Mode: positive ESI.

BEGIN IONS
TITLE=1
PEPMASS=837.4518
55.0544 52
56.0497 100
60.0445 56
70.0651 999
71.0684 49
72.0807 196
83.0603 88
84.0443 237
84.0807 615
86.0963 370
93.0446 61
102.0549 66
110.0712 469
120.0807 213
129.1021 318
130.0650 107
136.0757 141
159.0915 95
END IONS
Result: Fragments with one fitting formula: 129.1021 C6H13N2O+, 120.0807 C8H10N+, 110.0712 C5H8N3+, 86.0963 C5H12N+, 84.0807 C5H10N+, 84.0443 C4H6NO+, 72.0807 C4H10N+, 70.0651 C4H8N+. Possible markers: 120.0807 (phenylalanine immonium), 110.0712 (histidine immonium), 86.0963 (leucine or isoleucine immonium). tR 4.9 min.

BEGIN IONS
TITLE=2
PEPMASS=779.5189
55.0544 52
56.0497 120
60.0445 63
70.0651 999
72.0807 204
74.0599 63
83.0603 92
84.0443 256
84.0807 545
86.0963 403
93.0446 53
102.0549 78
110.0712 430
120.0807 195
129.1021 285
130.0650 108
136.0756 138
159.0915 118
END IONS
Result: Fragments with one fitting formula: 129.1021 C6H13N2O+, 120.0807 C8H10N+, 110.0712 C5H8N3+, 86.0963 C5H12N+, 84.0807 C5H10N+, 84.0443 C4H6NO+, 72.0807 C4H10N+, 70.0651 C4H8N+. Possible markers: 120.0807 (phenylalanine immonium), 110.0712 (histidine immonium), 86.0963 (leucine or isoleucine immonium). tR 4.9 min.

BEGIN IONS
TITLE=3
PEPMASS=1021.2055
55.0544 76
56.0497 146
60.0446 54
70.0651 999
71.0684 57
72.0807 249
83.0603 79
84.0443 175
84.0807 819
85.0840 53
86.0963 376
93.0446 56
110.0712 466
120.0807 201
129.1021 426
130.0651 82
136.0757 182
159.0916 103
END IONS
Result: Fragments with one fitting formula: 136.0757 C8H10NO+, 129.1021 C6H13N2O+, 120.0807 C8H10N+, 110.0712 C5H8N3+, 86.0963 C5H12N+, 84.0807 C5H10N+, 72.0807 C4H10N+, 70.0651 C4H8N+. Possible markers: 136.0757 (tyrosine immonium), 120.0807 (phenylalanine immonium), 110.0712 (histidine immonium). tR 4.9 min.

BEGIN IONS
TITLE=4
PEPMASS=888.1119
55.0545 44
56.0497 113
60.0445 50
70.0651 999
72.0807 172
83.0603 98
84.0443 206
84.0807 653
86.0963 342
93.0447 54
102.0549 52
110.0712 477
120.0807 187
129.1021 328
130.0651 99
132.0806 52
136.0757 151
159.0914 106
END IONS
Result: Fragments with one fitting formula: 129.1021 C6H13N2O+, 120.0807 C8H10N+, 110.0712 C5H8N3+, 86.0963 C5H12N+, 84.0807 C5H10N+, 84.0443 C4H6NO+, 72.0807 C4H10N+, 70.0651 C4H8N+. Possible markers: 120.0807 (phenylalanine immonium), 110.0712 (histidine immonium), 86.0963 (leucine or isoleucine immonium). tR 4.9 min.

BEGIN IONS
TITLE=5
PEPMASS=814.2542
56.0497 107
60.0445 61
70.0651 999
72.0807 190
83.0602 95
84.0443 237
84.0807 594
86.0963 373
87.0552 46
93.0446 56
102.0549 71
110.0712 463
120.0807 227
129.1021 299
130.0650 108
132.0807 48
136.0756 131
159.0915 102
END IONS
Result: Fragments with one fitting formula: 129.1021 C6H13N2O+, 120.0807 C8H10N+, 110.0712 C5H8N3+, 86.0963 C5H12N+, 84.0807 C5H10N+, 84.0443 C4H6NO+, 72.0807 C4H10N+, 70.0651 C4H8N+. Possible markers: 120.0807 (phenylalanine immonium), 110.0712 (histidine immonium), 86.0963 (leucine or isoleucine immonium). tR 4.9 min.

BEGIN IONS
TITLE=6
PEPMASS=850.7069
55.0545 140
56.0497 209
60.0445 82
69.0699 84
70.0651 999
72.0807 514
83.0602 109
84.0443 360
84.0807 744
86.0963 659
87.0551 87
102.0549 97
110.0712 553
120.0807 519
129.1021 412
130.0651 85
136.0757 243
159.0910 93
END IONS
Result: Fragments with one fitting formula: 129.1021 C6H13N2O+, 120.0807 C8H10N+, 110.0712 C5H8N3+, 86.0963 C5H12N+, 84.0807 C5H10N+, 84.0443 C4H6NO+, 72.0807 C4H10N+, 70.0651 C4H8N+. Possible markers: 120.0807 (phenylalanine immonium), 110.0712 (histidine immonium), 86.0963 (leucine or isoleucine immonium). tR 4.9 min.

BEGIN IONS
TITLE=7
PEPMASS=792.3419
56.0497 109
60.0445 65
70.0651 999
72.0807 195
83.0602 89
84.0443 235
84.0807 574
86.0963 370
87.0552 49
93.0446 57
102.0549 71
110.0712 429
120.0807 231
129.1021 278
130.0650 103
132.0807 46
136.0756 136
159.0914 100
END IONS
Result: Fragments with one fitting formula: 129.1021 C6H13N2O+, 120.0807 C8H10N+, 110.0712 C5H8N3+, 86.0963 C5H12N+, 84.0807 C5H10N+, 84.0443 C4H6NO+, 72.0807 C4H10N+, 70.0651 C4H8N+. Possible markers: 120.0807 (phenylalanine immonium), 110.0712 (histidine immonium), 86.0963 (leucine or isoleucine immonium). tR 4.9 min.

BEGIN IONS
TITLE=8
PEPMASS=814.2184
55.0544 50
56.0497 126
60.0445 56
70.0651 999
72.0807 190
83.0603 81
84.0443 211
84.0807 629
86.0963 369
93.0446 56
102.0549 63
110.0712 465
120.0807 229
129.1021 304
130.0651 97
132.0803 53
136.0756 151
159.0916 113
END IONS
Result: Fragments with one fitting formula: 129.1021 C6H13N2O+, 120.0807 C8H10N+, 110.0712 C5H8N3+, 86.0963 C5H12N+, 84.0807 C5H10N+, 84.0443 C4H6NO+, 72.0807 C4H10N+, 70.0651 C4H8N+. Possible markers: 120.0807 (phenylalanine immonium), 110.0712 (histidine immonium), 86.0963 (leucine or isoleucine immonium). tR 4.9 min.

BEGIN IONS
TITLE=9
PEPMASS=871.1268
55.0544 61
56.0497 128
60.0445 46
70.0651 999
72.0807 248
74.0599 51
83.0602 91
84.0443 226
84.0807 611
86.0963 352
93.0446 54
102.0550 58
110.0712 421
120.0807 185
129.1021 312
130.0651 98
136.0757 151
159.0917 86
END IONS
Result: Fragments with one fitting formula: 129.1021 C6H13N2O+, 120.0807 C8H10N+, 110.0712 C5H8N3+, 86.0963 C5H12N+, 84.0807 C5H10N+, 84.0443 C4H6NO+, 72.0807 C4H10N+, 70.0651 C4H8N+. Possible markers: 120.0807 (phenylalanine immonium), 110.0712 (histidine immonium), 86.0963 (leucine or isoleucine immonium). tR 4.9 min.

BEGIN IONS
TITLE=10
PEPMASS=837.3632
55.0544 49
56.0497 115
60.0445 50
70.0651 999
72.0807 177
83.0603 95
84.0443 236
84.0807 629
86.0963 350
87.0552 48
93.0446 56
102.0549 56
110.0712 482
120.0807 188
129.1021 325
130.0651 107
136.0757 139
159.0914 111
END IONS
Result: Fragments with one fitting formula: 129.1021 C6H13N2O+, 120.0807 C8H10N+, 110.0712 C5H8N3+, 86.0963 C5H12N+, 84.0807 C5H10N+, 84.0443 C4H6NO+, 72.0807 C4H10N+, 70.0651 C4H8N+. Possible markers: 120.0807 (phenylalanine immonium), 110.0712 (histidine immonium), 86.0963 (leucine or isoleucine immonium). tR 4.9 min.

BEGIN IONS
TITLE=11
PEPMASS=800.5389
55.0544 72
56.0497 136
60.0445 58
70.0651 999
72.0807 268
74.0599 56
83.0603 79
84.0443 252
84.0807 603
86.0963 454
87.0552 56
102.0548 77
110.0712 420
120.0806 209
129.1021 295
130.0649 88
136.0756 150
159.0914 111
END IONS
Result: Fragments with one fitting formula: 129.1021 C6H13N2O+, 120.0806 C8H10N+, 110.0712 C5H8N3+, 86.0963 C5H12N+, 84.0807 C5H10N+, 84.0443 C4H6NO+, 72.0807 C4H10N+, 70.0651 C4H8N+. Possible markers: 120.0806 (phenylalanine immonium), 110.0712 (histidine immonium), 86.0963 (leucine or isoleucine immonium). tR 4.9 min.

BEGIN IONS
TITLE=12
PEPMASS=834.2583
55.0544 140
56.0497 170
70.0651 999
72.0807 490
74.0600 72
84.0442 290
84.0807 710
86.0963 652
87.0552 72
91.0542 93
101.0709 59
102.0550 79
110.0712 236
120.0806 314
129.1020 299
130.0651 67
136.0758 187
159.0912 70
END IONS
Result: Fragments with one fitting formula: 129.1020 C6H13N2O+, 120.0806 C8H10N+, 110.0712 C5H8N3+, 86.0963 C5H12N+, 84.0807 C5H10N+, 84.0442 C4H6NO+, 72.0807 C4H10N+, 70.0651 C4H8N+. Possible markers: 120.0806 (phenylalanine immonium), 110.0712 (histidine immonium), 86.0963 (leucine or isoleucine immonium). tR 4.9 min.

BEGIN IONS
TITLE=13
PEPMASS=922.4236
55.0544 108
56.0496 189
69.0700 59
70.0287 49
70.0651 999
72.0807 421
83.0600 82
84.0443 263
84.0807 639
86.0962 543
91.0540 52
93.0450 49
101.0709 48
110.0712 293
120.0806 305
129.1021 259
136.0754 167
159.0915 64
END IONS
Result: Fragments with one fitting formula: 129.1021 C6H13N2O+, 120.0806 C8H10N+, 110.0712 C5H8N3+, 86.0962 C5H12N+, 84.0807 C5H10N+, 84.0443 C4H6NO+, 72.0807 C4H10N+, 70.0651 C4H8N+. Possible markers: 120.0806 (phenylalanine immonium), 110.0712 (histidine immonium), 86.0962 (leucine or isoleucine immonium). tR 4.9 min.

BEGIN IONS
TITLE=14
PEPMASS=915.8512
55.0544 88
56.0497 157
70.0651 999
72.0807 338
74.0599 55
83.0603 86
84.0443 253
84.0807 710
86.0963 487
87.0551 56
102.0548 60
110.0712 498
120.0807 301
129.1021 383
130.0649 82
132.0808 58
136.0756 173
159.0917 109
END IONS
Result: Fragments with one fitting formula: 129.1021 C6H13N2O+, 120.0807 C8H10N+, 110.0712 C5H8N3+, 86.0963 C5H12N+, 84.0807 C5H10N+, 84.0443 C4H6NO+, 72.0807 C4H10N+, 70.0651 C4H8N+. Possible markers: 120.0807 (phenylalanine immonium), 110.0712 (histidine immonium), 86.0963 (leucine or isoleucine immonium). tR 4.9 min.

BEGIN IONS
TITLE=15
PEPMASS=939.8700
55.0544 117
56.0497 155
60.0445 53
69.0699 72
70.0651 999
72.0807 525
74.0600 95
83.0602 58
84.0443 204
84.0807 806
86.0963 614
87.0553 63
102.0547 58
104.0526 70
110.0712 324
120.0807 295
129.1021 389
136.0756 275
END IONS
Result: Fragments with one fitting formula: 136.0756 C8H10NO+, 129.1021 C6H13N2O+, 120.0807 C8H10N+, 110.0712 C5H8N3+, 86.0963 C5H12N+, 84.0807 C5H10N+, 72.0807 C4H10N+, 70.0651 C4H8N+. Possible markers: 136.0756 (tyrosine immonium), 120.0807 (phenylalanine immonium), 110.0712 (histidine immonium). tR 4.9 min.

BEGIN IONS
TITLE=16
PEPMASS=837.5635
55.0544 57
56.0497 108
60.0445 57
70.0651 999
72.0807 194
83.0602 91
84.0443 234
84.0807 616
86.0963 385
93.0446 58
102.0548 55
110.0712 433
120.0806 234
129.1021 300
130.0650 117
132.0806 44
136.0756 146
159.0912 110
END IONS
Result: Fragments with one fitting formula: 129.1021 C6H13N2O+, 120.0806 C8H10N+, 110.0712 C5H8N3+, 86.0963 C5H12N+, 84.0807 C5H10N+, 84.0443 C4H6NO+, 72.0807 C4H10N+, 70.0651 C4H8N+. Possible markers: 120.0806 (phenylalanine immonium), 110.0712 (histidine immonium), 86.0963 (leucine or isoleucine immonium). tR 4.9 min.

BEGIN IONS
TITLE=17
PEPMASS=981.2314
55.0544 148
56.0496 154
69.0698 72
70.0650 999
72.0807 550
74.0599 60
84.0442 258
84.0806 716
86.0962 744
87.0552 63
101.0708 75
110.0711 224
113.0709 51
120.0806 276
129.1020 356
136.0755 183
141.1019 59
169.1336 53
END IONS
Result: Fragments with one fitting formula: 129.1020 C6H13N2O+, 120.0806 C8H10N+, 110.0711 C5H8N3+, 86.0962 C5H12N+, 84.0806 C5H10N+, 84.0442 C4H6NO+, 72.0807 C4H10N+, 70.0650 C4H8N+. Possible markers: 120.0806 (phenylalanine immonium), 110.0711 (histidine immonium), 86.0962 (leucine or isoleucine immonium). tR 4.9 min.

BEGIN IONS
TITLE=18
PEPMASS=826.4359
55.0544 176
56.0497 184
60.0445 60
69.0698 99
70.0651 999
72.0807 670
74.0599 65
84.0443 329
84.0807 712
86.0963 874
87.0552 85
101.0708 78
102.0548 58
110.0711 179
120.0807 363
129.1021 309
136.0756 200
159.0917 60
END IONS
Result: Fragments with one fitting formula: 136.0756 C8H10NO+, 129.1021 C6H13N2O+, 120.0807 C8H10N+, 86.0963 C5H12N+, 84.0807 C5H10N+, 84.0443 C4H6NO+, 72.0807 C4H10N+, 70.0651 C4H8N+. Possible markers: 136.0756 (tyrosine immonium), 120.0807 (phenylalanine immonium), 86.0963 (leucine or isoleucine immonium). tR 4.9 min.

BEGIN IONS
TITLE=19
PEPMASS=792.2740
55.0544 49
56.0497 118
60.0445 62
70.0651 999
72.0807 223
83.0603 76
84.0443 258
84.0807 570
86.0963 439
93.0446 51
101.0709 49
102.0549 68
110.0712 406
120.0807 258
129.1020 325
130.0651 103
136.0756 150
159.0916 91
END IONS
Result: Fragments with one fitting formula: 129.1020 C6H13N2O+, 120.0807 C8H10N+, 110.0712 C5H8N3+, 86.0963 C5H12N+, 84.0807 C5H10N+, 84.0443 C4H6NO+, 72.0807 C4H10N+, 70.0651 C4H8N+. Possible markers: 120.0807 (phenylalanine immonium), 110.0712 (histidine immonium), 86.0963 (leucine or isoleucine immonium). tR 4.9 min.

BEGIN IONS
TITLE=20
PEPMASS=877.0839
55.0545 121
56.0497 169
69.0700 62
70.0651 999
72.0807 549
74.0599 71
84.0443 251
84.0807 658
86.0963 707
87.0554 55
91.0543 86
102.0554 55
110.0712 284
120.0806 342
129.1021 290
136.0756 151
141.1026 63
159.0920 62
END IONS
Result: Fragments with one fitting formula: 129.1021 C6H13N2O+, 120.0806 C8H10N+, 110.0712 C5H8N3+, 86.0963 C5H12N+, 84.0807 C5H10N+, 84.0443 C4H6NO+, 72.0807 C4H10N+, 70.0651 C4H8N+. Possible markers: 120.0806 (phenylalanine immonium), 110.0712 (histidine immonium), 86.0963 (leucine or isoleucine immonium). tR 4.9 min.

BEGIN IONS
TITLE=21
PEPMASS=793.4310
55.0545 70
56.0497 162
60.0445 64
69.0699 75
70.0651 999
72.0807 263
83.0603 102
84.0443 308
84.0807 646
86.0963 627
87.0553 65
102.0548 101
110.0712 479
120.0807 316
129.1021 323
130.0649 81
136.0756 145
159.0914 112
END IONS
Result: Fragments with one fitting formula: 129.1021 C6H13N2O+, 120.0807 C8H10N+, 110.0712 C5H8N3+, 86.0963 C5H12N+, 84.0807 C5H10N+, 84.0443 C4H6NO+, 72.0807 C4H10N+, 70.0651 C4H8N+. Possible markers: 120.0807 (phenylalanine immonium), 110.0712 (histidine immonium), 86.0963 (leucine or isoleucine immonium). tR 4.9 min.

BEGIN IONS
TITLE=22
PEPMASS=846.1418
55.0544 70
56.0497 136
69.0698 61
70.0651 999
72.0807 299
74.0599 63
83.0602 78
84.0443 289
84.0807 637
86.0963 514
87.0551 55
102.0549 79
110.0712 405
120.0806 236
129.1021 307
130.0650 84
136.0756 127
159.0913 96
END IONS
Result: Fragments with one fitting formula: 129.1021 C6H13N2O+, 120.0806 C8H10N+, 110.0712 C5H8N3+, 86.0963 C5H12N+, 84.0807 C5H10N+, 84.0443 C4H6NO+, 72.0807 C4H10N+, 70.0651 C4H8N+. Possible markers: 120.0806 (phenylalanine immonium), 110.0712 (histidine immonium), 86.0963 (leucine or isoleucine immonium). tR 4.9 min.

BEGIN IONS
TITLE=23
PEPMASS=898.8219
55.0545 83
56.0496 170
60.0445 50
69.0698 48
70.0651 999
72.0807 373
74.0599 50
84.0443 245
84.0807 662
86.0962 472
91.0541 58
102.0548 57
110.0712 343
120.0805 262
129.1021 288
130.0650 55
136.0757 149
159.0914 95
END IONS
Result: Fragments with one fitting formula: 129.1021 C6H13N2O+, 120.0805 C8H10N+, 110.0712 C5H8N3+, 86.0962 C5H12N+, 84.0807 C5H10N+, 84.0443 C4H6NO+, 72.0807 C4H10N+, 70.0651 C4H8N+. Possible markers: 120.0805 (phenylalanine immonium), 110.0712 (histidine immonium), 86.0962 (leucine or isoleucine immonium). tR 4.9 min.

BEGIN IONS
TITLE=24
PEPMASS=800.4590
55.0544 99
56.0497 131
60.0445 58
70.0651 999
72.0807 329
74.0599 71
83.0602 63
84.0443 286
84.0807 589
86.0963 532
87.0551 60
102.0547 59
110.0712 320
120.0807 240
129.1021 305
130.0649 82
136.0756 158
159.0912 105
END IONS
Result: Fragments with one fitting formula: 129.1021 C6H13N2O+, 120.0807 C8H10N+, 110.0712 C5H8N3+, 86.0963 C5H12N+, 84.0807 C5H10N+, 84.0443 C4H6NO+, 72.0807 C4H10N+, 70.0651 C4H8N+. Possible markers: 120.0807 (phenylalanine immonium), 110.0712 (histidine immonium), 86.0963 (leucine or isoleucine immonium). tR 4.9 min.

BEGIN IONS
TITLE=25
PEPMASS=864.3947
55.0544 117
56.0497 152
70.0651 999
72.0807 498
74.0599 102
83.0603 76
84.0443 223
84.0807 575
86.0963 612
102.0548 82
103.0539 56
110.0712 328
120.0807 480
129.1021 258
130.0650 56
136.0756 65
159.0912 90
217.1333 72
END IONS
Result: Fragments with one fitting formula: 129.1021 C6H13N2O+, 120.0807 C8H10N+, 110.0712 C5H8N3+, 86.0963 C5H12N+, 84.0807 C5H10N+, 84.0443 C4H6NO+, 72.0807 C4H10N+, 70.0651 C4H8N+. Possible markers: 120.0807 (phenylalanine immonium), 110.0712 (histidine immonium), 86.0963 (leucine or isoleucine immonium). tR 4.9 min.

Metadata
Source: Mus musculus
MS platform: Q Exactive
Genotype: Baat knockout
Extract: 70% methanol
Material: liver
Study: BAAT knockout mouse metabolome
Keywords: Mouse, bile acid, BAAT
Repository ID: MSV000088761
